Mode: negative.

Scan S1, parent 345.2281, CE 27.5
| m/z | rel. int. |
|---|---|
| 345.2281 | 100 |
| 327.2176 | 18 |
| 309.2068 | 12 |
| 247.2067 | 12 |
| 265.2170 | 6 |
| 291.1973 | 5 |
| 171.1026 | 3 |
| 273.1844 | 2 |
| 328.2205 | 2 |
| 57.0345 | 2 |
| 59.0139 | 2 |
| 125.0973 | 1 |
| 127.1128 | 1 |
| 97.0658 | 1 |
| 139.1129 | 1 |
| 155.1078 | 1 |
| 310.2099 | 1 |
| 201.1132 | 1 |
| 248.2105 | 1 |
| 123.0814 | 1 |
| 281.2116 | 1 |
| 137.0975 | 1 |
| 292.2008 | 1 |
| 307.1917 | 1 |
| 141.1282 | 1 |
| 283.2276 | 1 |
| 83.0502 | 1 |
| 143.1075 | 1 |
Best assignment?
Ion C18H33O6-, likely [M-H]- of C18H34O6; structure open.

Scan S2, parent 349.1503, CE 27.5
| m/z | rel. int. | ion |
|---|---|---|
| 59.0138 | 100 | C2H3O2- |
| 150.0564 | 2 |  |
Best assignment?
Ion formula probably C15H25O9-. Estimated probability 0.84.

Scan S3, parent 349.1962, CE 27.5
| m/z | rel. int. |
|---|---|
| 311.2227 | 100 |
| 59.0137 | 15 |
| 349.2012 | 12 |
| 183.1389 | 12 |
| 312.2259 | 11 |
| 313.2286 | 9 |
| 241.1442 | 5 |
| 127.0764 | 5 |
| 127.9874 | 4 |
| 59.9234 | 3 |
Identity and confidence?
Fragments with one fitting formula: 127.0764 C7H11O2-, 59.0137 C2H3O2-.

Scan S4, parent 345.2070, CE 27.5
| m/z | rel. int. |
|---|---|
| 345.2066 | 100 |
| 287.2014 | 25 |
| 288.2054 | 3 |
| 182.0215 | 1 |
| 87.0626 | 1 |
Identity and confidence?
Ion C21H29O4-, likely [M-H]- of C21H30O4; structure open.

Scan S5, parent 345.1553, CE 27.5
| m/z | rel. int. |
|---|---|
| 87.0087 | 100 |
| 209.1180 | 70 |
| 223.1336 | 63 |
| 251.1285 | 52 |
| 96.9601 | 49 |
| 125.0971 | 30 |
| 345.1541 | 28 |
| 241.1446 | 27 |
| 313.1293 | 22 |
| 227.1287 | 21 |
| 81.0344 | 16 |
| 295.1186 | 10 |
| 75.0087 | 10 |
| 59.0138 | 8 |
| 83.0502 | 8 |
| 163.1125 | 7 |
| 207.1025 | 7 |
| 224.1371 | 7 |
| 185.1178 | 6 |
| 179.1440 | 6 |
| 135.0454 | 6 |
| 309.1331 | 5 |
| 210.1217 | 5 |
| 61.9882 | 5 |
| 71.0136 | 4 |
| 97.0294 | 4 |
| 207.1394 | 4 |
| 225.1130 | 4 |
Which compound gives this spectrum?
Ion formula probably C16H25O8-.

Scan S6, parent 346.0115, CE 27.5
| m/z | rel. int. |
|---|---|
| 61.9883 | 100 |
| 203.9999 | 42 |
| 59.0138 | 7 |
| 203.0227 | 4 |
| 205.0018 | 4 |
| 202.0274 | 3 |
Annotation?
Fragments with one fitting formula: 59.0138 C2H3O2-.

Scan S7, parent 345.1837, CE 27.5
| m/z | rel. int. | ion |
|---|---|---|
| 309.2080 | 100 | C18H29O4- loss of HCl |
| 291.1976 | 59 | C18H27O3- loss of H3ClO |
| 182.0216 | 30 |  |
| 255.2090 | 22 |  |
| 59.0136 | 20 | C2H3O2- |
| 130.1596 | 19 |  |
| 174.7885 | 16 |  |
Annotation?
Ion C18H30ClO4-, likely [M+Cl]- of C18H30O4; structure open. Estimated probability 0.86.

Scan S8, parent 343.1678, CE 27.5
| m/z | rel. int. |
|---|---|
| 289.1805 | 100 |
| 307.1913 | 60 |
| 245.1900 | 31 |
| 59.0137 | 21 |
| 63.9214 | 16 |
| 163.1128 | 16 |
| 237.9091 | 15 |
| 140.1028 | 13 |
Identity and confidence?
Ion C18H28ClO4-, likely [M+Cl]- of C18H28O4; structure open.

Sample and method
Source given for the study: Canna indica
Mass spectrometer: Q Exactive
Title: Reference metabolome of Canna indica, several tissues, redundant spectra removed
